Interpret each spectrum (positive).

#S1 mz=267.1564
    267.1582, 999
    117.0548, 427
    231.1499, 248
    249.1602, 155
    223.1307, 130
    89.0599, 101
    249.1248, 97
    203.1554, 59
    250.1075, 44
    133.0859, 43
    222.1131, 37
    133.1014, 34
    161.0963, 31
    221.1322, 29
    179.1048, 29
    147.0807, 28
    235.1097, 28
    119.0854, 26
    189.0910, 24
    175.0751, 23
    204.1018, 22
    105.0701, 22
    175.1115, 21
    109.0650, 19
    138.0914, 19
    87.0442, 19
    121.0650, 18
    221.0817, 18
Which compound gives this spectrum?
Fragments with one fitting formula: 133.0859 C6H13O3+, 117.0548 C5H9O3+, 89.0599 C4H9O2+. Possible markers: 89.0599 (polyethylene glycol unit). tR 196 s.

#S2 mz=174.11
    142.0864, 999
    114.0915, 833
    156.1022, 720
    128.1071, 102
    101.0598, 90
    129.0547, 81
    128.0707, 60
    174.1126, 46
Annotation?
Fragments with one fitting formula: 128.0707 C6H10NO2+. tR 210 s.

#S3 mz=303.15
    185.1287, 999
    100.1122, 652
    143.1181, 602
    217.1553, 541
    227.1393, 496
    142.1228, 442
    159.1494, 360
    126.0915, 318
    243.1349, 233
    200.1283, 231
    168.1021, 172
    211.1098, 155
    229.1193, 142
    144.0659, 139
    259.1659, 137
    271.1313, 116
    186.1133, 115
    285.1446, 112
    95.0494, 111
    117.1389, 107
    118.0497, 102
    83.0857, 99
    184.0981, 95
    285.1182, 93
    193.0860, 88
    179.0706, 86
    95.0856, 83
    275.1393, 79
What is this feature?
Fragments with one fitting formula: 159.1494 C8H19N2O+, 143.1181 C7H15N2O+, 142.1228 C8H16NO+, 126.0915 C7H12NO+, 100.1122 C6H14N+. tR 213 s.

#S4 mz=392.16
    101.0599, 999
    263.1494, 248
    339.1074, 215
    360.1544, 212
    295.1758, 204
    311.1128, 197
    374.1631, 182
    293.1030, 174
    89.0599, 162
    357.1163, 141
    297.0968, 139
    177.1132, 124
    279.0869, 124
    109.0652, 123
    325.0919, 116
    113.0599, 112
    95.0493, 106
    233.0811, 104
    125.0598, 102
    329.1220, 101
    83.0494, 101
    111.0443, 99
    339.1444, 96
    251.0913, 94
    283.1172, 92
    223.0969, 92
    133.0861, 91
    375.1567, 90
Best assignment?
Fragments with one fitting formula: 113.0599 C6H9O2+, 109.0652 C7H9O+, 101.0599 C5H9O2+, 95.0493 C6H7O+, 89.0599 C4H9O2+. Possible markers: 89.0599 (polyethylene glycol unit). tR 236 s.

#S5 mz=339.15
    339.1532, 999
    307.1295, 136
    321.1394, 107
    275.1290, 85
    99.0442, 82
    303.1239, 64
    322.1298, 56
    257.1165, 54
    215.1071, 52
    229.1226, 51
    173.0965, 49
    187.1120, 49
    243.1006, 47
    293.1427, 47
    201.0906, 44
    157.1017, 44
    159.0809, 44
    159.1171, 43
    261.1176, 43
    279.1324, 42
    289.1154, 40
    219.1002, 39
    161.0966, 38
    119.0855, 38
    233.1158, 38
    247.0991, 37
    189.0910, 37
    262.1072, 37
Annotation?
Reads as calcium adduct ion (CaC11H29N3O4S+). Confidence 0.60. tR 251 s.

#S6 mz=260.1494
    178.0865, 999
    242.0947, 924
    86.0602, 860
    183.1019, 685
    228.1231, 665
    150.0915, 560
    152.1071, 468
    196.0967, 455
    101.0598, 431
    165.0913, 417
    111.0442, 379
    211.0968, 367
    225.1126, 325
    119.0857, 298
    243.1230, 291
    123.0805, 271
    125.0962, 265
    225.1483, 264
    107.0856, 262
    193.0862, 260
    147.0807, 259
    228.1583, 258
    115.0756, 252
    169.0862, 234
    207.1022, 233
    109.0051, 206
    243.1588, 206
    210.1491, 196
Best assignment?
Fragments with one fitting formula: 152.1071 C9H14NO+, 123.0805 C8H11O+, 111.0442 C6H7O2+, 101.0598 C5H9O2+, 86.0602 C4H8NO+. tR 288 s.

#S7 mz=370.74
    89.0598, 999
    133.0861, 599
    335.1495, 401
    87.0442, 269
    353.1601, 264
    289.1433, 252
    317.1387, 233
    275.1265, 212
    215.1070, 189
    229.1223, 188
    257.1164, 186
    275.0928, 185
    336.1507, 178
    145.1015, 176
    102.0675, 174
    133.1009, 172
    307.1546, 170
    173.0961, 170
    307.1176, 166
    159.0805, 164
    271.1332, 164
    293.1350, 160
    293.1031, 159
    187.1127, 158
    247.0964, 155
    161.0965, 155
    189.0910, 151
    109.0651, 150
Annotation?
Fragments with one fitting formula: 145.1015 C11H13+, 133.1009 C10H13+, 133.0861 C6H13O3+, 89.0598 C4H9O2+, 87.0442 C4H7O2+. Possible markers: 133.0861 (polyethylene glycol unit), 89.0598 (polyethylene glycol unit). tR 300 s.

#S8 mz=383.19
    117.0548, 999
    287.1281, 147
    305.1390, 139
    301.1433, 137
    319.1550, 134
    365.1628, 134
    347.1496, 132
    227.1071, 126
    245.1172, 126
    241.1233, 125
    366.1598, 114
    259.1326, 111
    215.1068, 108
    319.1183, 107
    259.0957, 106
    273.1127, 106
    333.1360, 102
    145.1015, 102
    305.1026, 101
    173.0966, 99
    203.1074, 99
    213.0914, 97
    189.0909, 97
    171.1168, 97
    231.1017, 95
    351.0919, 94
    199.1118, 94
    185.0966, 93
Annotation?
Likely formula C19H24O7 ([M+NH4]+, ion C19H28NO7+). The selected precursor is its M+1 isotope peak. Confidence 0.82. tR 303 s.

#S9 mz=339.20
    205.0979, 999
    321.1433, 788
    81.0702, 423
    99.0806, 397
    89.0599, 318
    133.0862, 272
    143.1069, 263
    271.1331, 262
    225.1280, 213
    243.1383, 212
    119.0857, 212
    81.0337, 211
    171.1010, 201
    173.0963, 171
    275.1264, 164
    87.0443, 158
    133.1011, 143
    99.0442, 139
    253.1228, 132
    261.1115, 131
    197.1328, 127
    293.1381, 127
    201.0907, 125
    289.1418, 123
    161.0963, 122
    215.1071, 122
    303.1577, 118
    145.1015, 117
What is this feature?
Fragments with one fitting formula: 143.1069 C8H15O2+, 133.0862 C6H13O3+, 99.0806 C6H11O+, 89.0599 C4H9O2+, 81.0702 C6H9+. Possible markers: 133.0862 (polyethylene glycol unit), 89.0599 (polyethylene glycol unit). tR 315 s.

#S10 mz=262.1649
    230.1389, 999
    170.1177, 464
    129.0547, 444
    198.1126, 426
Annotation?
Fragments with one fitting formula: 170.1177 C9H16NO2+, 129.0547 C6H9O3+. tR 324 s.

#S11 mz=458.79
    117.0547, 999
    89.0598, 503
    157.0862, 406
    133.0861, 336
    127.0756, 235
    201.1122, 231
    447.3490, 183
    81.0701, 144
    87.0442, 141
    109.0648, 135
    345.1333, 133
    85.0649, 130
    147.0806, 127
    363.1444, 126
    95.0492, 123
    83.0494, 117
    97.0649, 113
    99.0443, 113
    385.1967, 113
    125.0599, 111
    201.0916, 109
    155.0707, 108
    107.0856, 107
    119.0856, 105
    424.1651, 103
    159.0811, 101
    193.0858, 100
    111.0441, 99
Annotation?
Fragments with one fitting formula: 157.0862 C8H13O3+, 133.0861 C6H13O3+, 127.0756 C7H11O2+, 117.0547 C5H9O3+, 89.0598 C4H9O2+. Possible markers: 133.0861 (polyethylene glycol unit), 89.0598 (polyethylene glycol unit). tR 326 s.

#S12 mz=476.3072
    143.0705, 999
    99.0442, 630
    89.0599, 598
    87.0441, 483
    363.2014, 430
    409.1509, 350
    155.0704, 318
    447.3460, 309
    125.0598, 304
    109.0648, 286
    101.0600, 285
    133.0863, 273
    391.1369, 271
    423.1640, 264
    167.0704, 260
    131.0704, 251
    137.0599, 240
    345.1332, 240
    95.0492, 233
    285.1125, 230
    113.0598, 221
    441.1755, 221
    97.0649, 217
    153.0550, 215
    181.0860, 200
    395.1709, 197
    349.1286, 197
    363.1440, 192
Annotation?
Fragments with one fitting formula: 155.0704 C8H11O3+, 143.0705 C7H11O3+, 99.0442 C5H7O2+, 89.0599 C4H9O2+, 87.0441 C4H7O2+. Possible markers: 89.0599 (polyethylene glycol unit). tR 337 s.

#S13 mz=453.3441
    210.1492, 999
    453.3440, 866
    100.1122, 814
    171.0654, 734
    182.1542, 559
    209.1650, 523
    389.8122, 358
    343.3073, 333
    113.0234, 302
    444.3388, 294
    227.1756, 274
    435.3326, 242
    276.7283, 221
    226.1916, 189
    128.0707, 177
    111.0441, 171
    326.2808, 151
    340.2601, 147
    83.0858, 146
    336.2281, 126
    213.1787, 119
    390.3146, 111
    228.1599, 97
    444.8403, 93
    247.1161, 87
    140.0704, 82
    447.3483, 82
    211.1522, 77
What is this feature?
Fragments with one fitting formula: 128.0707 C6H10NO2+, 113.0234 C5H5O3+, 111.0441 C6H7O2+, 100.1122 C6H14N+, 83.0858 C6H11+. tR 351 s.

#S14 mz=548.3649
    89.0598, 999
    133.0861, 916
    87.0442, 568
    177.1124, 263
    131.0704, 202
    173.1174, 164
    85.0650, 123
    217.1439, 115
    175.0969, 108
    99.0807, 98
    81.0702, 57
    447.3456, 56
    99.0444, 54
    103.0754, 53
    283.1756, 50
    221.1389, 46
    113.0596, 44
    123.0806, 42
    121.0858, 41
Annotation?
Fragments with one fitting formula: 173.1174 C9H17O3+, 133.0861 C6H13O3+, 131.0704 C6H11O3+, 89.0598 C4H9O2+, 87.0442 C4H7O2+. Possible markers: 133.0861 (polyethylene glycol unit), 89.0598 (polyethylene glycol unit). tR 361 s.

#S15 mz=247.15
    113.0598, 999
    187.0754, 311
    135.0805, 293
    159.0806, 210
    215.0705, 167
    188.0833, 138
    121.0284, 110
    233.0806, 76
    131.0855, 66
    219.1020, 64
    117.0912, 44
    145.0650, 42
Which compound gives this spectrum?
Fragments with one fitting formula: 131.0855 C10H11+. tR 366 s.

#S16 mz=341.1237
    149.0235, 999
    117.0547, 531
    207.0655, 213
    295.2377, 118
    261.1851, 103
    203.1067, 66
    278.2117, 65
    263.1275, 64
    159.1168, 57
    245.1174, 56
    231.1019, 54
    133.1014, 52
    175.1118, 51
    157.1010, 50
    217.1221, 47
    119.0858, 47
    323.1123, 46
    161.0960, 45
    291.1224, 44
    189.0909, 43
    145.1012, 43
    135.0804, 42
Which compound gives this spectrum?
Fragments with one fitting formula: 133.1014 C10H13+, 117.0547 C5H9O3+. tR 385 s.

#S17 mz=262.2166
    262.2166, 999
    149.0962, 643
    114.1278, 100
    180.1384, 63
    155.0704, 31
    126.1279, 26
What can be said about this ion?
Fragments with one fitting formula: 149.0962 C10H13O+, 114.1278 C7H16N+. tR 392 s.

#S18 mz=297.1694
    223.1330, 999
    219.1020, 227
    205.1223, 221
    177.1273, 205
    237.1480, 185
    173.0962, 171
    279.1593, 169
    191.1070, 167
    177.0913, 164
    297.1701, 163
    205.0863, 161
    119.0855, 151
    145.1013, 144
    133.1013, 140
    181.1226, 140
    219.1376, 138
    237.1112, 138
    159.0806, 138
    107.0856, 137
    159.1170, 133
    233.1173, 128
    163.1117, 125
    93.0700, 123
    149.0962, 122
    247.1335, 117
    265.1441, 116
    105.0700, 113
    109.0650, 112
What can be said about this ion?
Fragments with one fitting formula: 159.1170 C12H15+, 145.1013 C11H13+, 133.1013 C10H13+, 119.0855 C9H11+, 107.0856 C8H11+. tR 412 s.

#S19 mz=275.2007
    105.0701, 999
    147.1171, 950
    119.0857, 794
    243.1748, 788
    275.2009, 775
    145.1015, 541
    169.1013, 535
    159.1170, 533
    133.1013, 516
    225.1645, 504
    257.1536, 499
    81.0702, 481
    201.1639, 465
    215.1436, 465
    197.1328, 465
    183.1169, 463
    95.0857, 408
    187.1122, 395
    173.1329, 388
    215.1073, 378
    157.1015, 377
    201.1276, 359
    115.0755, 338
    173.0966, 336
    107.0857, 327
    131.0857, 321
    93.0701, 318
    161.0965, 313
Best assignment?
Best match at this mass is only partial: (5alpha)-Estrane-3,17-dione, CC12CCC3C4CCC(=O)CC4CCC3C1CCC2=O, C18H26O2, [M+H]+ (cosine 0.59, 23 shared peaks). Fragments with one fitting formula: 159.1170 C12H15+, 147.1171 C11H15+, 145.1015 C11H13+, 119.0857 C9H11+, 105.0701 C8H9+. tR 464 s.

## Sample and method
Source given for the study: environmental samples
Instrument: Q Exactive
Extract: solid-phase extraction (PPL)
Material: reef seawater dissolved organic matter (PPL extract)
Setting: coral reef, Moorea
Study: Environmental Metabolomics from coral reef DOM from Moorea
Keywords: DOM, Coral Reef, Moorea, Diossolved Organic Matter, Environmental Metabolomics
